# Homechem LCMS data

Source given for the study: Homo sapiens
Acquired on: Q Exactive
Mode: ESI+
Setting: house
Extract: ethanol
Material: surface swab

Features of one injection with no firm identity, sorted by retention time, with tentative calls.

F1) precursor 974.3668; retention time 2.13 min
  97.0284 7 = C5H5O2+
  115.0390 8 = C5H7O3+
  153.0544 12 = C8H9O3+
  185.0807 100 = C9H13O4+
  194.0568 8
  197.0804 7 = C10H13O4+
  209.0806 24 = C11H13O4+
  227.0908 12 = C11H15O5+
  263.0911 7 = C14H15O5+
  281.1010 12 = C14H17O6+
ID: Best ion formula, uncertain: C40H64NO26+.

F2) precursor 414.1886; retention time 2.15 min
  83.0856 2
  86.0964 19 = C5H12N+
  104.1069 71 = C5H14NO+
  111.0805 2
  124.9998 7 = C2H6O4P+
  175.0962 2
  184.0731 100 = C5H15NO4P+
  231.1227 4
  396.1782 6 = C16H31NO8P+
  414.1882 21 = C16H33NO9P+ precursor
ID: A weak lead: LPC 8:1;O2, C16H32NO9P, [M+H]+.

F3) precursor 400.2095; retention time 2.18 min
  86.0964 17 = C5H12N+
  97.1012 2
  104.1068 80 = C5H14NO+
  124.9996 8 = C2H6O4P+
  125.0956 1
  184.0730 100 = C5H15NO4P+
  217.1434 6 = C11H21O4+
  382.1979 9 = C16H33NO7P+
  400.2087 24 = C16H35NO8P+ precursor
ID: A weak lead: LPC 8:0;O, C16H34NO8P, [M+H]+.

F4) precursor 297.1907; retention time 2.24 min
  83.0492 100 = C5H7O+
  85.0647 5 = C5H9O+
  87.0440 11 = C4H7O2+
  99.0440 5 = C5H7O2+
  101.0596 11 = C5H9O2+
  113.0595 10 = C6H9O2+
  115.0752 7 = C6H11O2+
  127.0752 17 = C7H11O2+
  129.0907 6 = C7H13O2+
  141.0908 11 = C8H13O2+
ID: Best ion formula, uncertain: C13H29O7+.

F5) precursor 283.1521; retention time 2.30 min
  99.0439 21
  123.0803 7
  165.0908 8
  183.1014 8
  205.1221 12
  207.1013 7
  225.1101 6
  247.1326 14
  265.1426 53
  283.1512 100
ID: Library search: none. No formula scored well. Mass differences fit H2O to 265.1426. Fragments with one fitting formula: 123.0803 C8H11O+, 99.0439 C5H7O2+.

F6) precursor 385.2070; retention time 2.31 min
  83.0491 100 = C5H7O+
  87.0441 16 = C4H7O2+
  89.0596 29 = C4H9O2+
  99.0439 71 = C5H7O2+
  113.0598 9 = C6H9O2+
  117.0545 75 = C5H9O3+
  127.0752 62 = C7H11O2+
  129.0547 14 = C6H9O3+
  133.0854 11 = C6H13O3+
  349.1869 8
ID: Best ion formula, uncertain: C16H33O10+.

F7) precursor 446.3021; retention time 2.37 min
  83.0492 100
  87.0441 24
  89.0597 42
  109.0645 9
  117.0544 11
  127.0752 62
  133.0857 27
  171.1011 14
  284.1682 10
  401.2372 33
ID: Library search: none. Formula candidates: C23H45NO5P+, score 0.11. Fragments with one fitting formula: 133.0857 C6H13O3+, 127.0752 C7H11O2+, 117.0544 C5H9O3+, 109.0645 C7H9O+, 89.0597 C4H9O2+, 87.0441 C4H7O2+, 83.0492 C5H7O+. Possible markers: 133.0857 (polyethylene glycol unit), 89.0597 (polyethylene glycol unit).

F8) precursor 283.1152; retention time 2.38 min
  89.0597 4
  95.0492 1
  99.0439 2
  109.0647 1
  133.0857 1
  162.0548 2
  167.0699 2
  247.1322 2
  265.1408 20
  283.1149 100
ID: Ion formula C12H20NaO6+; adduct and structure open. This scan alone may not settle the call.

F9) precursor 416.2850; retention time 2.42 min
  83.0491 18 = C5H7O+
  87.0440 8 = C4H7O2+
  89.0596 100 = C4H9O2+
  103.0388 5 = C4H7O3+
  127.0750 5 = C7H11O2+
  133.0857 73 = C6H13O3+
  177.1119 23 = C8H17O4+
  327.2005 5 = C14H31O8+
  371.2271 56 = C16H35O9+
  416.2844 12 = C18H42NO9+ precursor
ID: Likely formula C18H38O9 ([M+NH4]+, ion C18H42NO9+).
Structure candidates for C18H38O9 [M+NH4]+, most likely first: 3,6,9,12,15,18,21,24-octaoxahexacosan-1-ol, CCOCCOCCOCCOCCOCCOCCOCCOCCO, p=0.41; not listed, p=0.59

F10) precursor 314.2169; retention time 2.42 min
  87.0440 1
  89.0596 91 = C4H9O2+
  103.0752 100 = C5H11O2+
  133.0858 40 = C6H13O3+
  147.1013 22 = C7H15O3+
  177.1119 9
  209.1377 2
  253.1643 2
  268.1906 2
  297.1903 40 = C13H29O7+
ID: [M+NH4]+ of C13H28O7, probably hexaethylene glycol monomethyl ether, COCCOCCOCCOCCOCCOCCO. Class: Organooxygen compounds.
Structure candidates for C13H28O7 [M+NH4]+, most likely first: hexaethylene glycol monomethyl ether, COCCOCCOCCOCCOCCOCCO, p=0.80; not listed, p=0.20

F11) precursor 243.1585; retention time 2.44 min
  79.0544 13 = C6H7+
  81.0699 21 = C6H9+
  95.0490 25 = C6H7O+
  95.0854 25 = C7H11+
  105.0697 21 = C8H9+
  123.0803 100 = C8H11O+
  125.0959 18
  141.0909 12 = C8H13O2+
  151.0753 29
  153.0906 11 = C9H13O2+
ID: Likely formula C13H22O4 ([M+H]+, ion C13H23O4+).

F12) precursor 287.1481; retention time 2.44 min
  107.0490 34 = C7H7O+
  107.0853 3
  135.0803 16
  163.0751 49
  167.0701 100 = C9H11O3+
  193.0857 5 = C11H13O3+
  195.1011 35 = C11H15O3+
  211.0964 5 = C11H15O4+
  213.1118 24 = C11H17O4+
  287.1451 3
ID: [M+H]+ of C14H22O6; best candidate, uncertain: COc1cc(CCCO)cc(OC)c1OC(CO)CO. Class: Benzene and substituted derivatives.
Structure candidates for C14H22O6 [M+H]+, most likely first: COc1cc(CCCO)cc(OC)c1OC(CO)CO, p=0.67; not listed, p=0.33

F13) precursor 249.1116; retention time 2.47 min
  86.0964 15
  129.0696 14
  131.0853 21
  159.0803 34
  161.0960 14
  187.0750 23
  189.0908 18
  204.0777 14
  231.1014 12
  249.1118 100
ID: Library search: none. No formula scored well. Mass differences fit H2O to 231.1014, C2H4O2 to 189.0908. Fragments with one fitting formula: 131.0853 C10H11+, 129.0696 C10H9+, 86.0964 C5H12N+. Possible markers: 86.0964 (leucine or isoleucine immonium).

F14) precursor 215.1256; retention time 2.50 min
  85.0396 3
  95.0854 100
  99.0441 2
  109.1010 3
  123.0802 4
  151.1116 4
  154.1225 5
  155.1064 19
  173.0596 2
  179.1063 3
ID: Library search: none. No formula scored well. Fragments with one fitting formula: 155.1064 C9H15O2+.

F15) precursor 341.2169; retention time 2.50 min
  83.0492 100 = C5H7O+
  87.0440 17 = C4H7O2+
  89.0596 34 = C4H9O2+
  101.0596 11 = C5H9O2+
  113.0595 13 = C6H9O2+
  127.0752 14 = C7H11O2+
  133.0857 11 = C6H13O3+
  141.0908 11 = C8H13O2+
  159.1013 5 = C8H15O3+
  341.2199 5 = C15H33O8+ precursor
ID: [M+H]+ of C15H32O8; best candidate, uncertain: COCCOCCOCCOCCOCCOCCOCCO. Class: Organooxygen compounds. This scan alone may not settle the call.
Structure candidates for C15H32O8 [M+H]+, most likely first: COCCOCCOCCOCCOCCOCCOCCO, p=0.62; not listed, p=0.38

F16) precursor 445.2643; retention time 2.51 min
  81.0699 5 = C6H9+
  83.0492 100 = C5H7O+
  87.0440 25 = C4H7O2+
  89.0597 40 = C4H9O2+
  109.0647 12 = C7H9O+
  127.0752 35 = C7H11O2+
  133.0857 22 = C6H13O3+
  171.1013 11 = C9H15O3+
  265.1429 5
  445.2635 8 = C19H41O11+ precursor
ID: Likely formula C19H40O11 ([M+H]+, ion C19H41O11+).

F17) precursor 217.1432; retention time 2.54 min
  79.0543 38 = C6H7+
  81.0699 21 = C6H9+
  83.0492 6 = C5H7O+
  83.0856 35 = C6H11+
  97.1011 100 = C7H13+
  101.0959 3
  107.0854 42 = C8H11+
  125.0959 52
  143.1064 5 = C8H15O2+
  217.1431 94 = C11H21O4+ precursor
ID: A weak lead: MG 8:0;O, C11H22O5, [M+H-H2O]+.

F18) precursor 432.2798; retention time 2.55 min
  87.0441 6 = C4H7O2+
  89.0597 100 = C4H9O2+
  131.0702 2
  133.0857 54 = C6H13O3+
  177.1119 13 = C8H17O4+
  221.1379 2
  327.2014 1
  371.2261 1
  415.2533 17 = C18H39O10+
ID: [M+NH4]+ of C18H38O10, probably Nonaethylene glycol, OCCOCCOCCOCCOCCOCCOCCOCCOCCO.
Structure candidates for C18H38O10 [M+NH4]+, most likely first: Nonaethylene glycol, OCCOCCOCCOCCOCCOCCOCCOCCOCCO, p=0.88; not listed, p=0.12

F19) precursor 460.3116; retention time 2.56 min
  83.0492 38 = C5H7O+
  87.0440 18 = C4H7O2+
  89.0596 100 = C4H9O2+
  103.0388 8 = C4H7O3+
  113.0594 11 = C6H9O2+
  127.0751 10 = C7H11O2+
  133.0857 71 = C6H13O3+
  177.1118 22 = C8H17O4+
  415.2532 48 = C18H39O10+
  460.3121 14 = C20H46NO10+ precursor
ID: Likely formula C20H42O10 ([M+NH4]+, ion C20H46NO10+). Class: Organooxygen compounds. This scan alone may not settle the call.
Structure candidates for C20H42O10 [M+NH4]+, most likely first: PEG-10EO, CCOCCOCCOCCOCCOCCOCCOCCOCCOCCO, p=0.44; not listed, p=0.56

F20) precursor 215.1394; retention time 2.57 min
  95.0854 100 = C7H11+
  109.1011 18 = C8H13+
  119.0852 6 = C9H11+
  137.0957 13 = C9H13O+
  141.0902 5 = C8H13O2+
  145.0651 8
  154.1224 78 = C9H16NO+
  169.0131 15
  172.1330 21 = C9H18NO2+
  173.0597 16
ID: [M+H]+ of C10H18N2O3; a weak lead is Dethiobiotin, CC1NC(=O)NC1CCCCCC(=O)O or something close to it. This scan alone may not settle the call.
Structure candidates for C10H18N2O3 [M+H]+, most likely first: Dethiobiotin, CC1NC(=O)NC1CCCCCC(=O)O, p=0.40; 2-[1-[(carbamoylamino)methyl]cyclohexyl]acetic acid, NC(=O)NCC1(CC(=O)O)CCCCC1, p=0.09; not listed, p=0.51

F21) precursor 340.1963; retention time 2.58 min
  87.0440 37 = C4H7O2+
  89.0596 44 = C4H9O2+
  103.0388 100 = C4H7O3+
  103.0752 6 = C5H11O2+
  131.0701 13 = C6H11O3+
  133.0857 34 = C6H13O3+
  147.0650 11 = C6H11O4+
  175.0965 6 = C8H15O4+
  235.1177 7 = C10H19O6+
  340.1971 18 = C14H30NO8+ precursor
ID: [M+NH4]+ of C14H26O8; best candidate, uncertain: 1,4,7,10,13,16,19-heptaoxacyclohenicosan-2-one, O=C1COCCOCCOCCOCCOCCOCCO1.
Structure candidates for C14H26O8 [M+NH4]+, most likely first: 1,4,7,10,13,16,19-heptaoxacyclohenicosan-2-one, O=C1COCCOCCOCCOCCOCCOCCO1, p=0.64; not listed, p=0.36

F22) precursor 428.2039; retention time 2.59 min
  86.0964 19 = C5H12N+
  97.1011 2
  104.1068 72 = C5H14NO+
  124.9996 7 = C2H6O4P+
  125.0960 3
  184.0731 100 = C5H15NO4P+
  189.1115 2
  245.1381 3
  410.1931 6 = C17H33NO8P+
  428.2038 19 = C17H35NO9P+ precursor
ID: Likely the lipid LPC 9:1;O2 (C17H34NO9P, [M+H]+).

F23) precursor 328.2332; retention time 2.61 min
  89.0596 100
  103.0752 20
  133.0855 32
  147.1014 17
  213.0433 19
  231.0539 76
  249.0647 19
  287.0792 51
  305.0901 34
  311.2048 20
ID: Best ion formula, uncertain: C14H34NO7+. This scan alone may not settle the call.

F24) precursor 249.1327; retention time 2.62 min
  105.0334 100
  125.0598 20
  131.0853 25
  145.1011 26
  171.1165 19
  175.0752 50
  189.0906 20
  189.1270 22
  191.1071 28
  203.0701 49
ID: Best ion formula, uncertain: C11H21O6+. This scan alone may not settle the call.

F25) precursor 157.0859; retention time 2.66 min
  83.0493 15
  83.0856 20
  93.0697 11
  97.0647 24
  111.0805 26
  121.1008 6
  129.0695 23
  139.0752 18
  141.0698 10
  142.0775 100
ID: Likely formula C8H12O3 ([M+H]+, ion C8H13O3+).

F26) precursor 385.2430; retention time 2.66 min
  83.0492 100 = C5H7O+
  87.0440 15 = C4H7O2+
  89.0596 21 = C4H9O2+
  101.0596 10 = C5H9O2+
  113.0595 21 = C6H9O2+
  115.0751 6 = C6H11O2+
  127.0752 21 = C7H11O2+
  133.0857 9 = C6H13O3+
  141.0907 14 = C8H13O2+
  385.2455 10 = C17H37O9+ precursor
ID: Likely formula C17H36O9 ([M+H]+, ion C17H37O9+).

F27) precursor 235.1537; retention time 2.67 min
  107.0852 51 = C8H11+
  109.0647 71 = C7H9O+
  119.0852 45 = C9H11+
  133.1005 41 = C10H13+
  135.0798 42
  145.0640 45
  147.1168 41
  175.1114 100
  177.0908 61
  217.1220 67
ID: Ion formula C11H23O5+; adduct and structure open. This scan alone may not settle the call.

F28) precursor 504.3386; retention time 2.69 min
  83.0491 100 = C5H7O+
  87.0440 33 = C4H7O2+
  89.0596 71 = C4H9O2+
  99.0440 16 = C5H7O2+
  103.0388 21 = C4H7O3+
  113.0595 23 = C6H9O2+
  117.0543 15 = C5H9O3+
  127.0750 28 = C7H11O2+
  133.0857 48 = C6H13O3+
  459.2793 26 = C20H43O11+
ID: Likely formula C22H46O11 ([M+NH4]+, ion C22H50NO11+).

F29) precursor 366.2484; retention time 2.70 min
  81.0699 15 = C6H9+
  85.0648 8 = C5H9O+
  99.0803 29 = C6H11O+
  101.0596 30 = C5H9O2+
  116.0704 4
  134.0810 50
  143.1060 4 = C8H15O2+
  157.1221 5 = C9H17O2+
  251.1842 3 = C12H27O5+
  366.2481 100 = C17H36NO7+ precursor
ID: Best ion formula, uncertain: C17H36NO7+. The call may need more than this one scan.

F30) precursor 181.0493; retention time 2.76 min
  85.0284 5 = C4H5O2+
  93.0698 6 = C7H9+
  95.0490 5 = C6H7O+
  107.0854 5
  121.0647 5
  121.1010 7
  135.0803 14
  163.0751 6
  171.0650 18
  181.0494 100 = C9H9O4+ precursor
ID: Ion formula C9H9O4+; adduct and structure open.
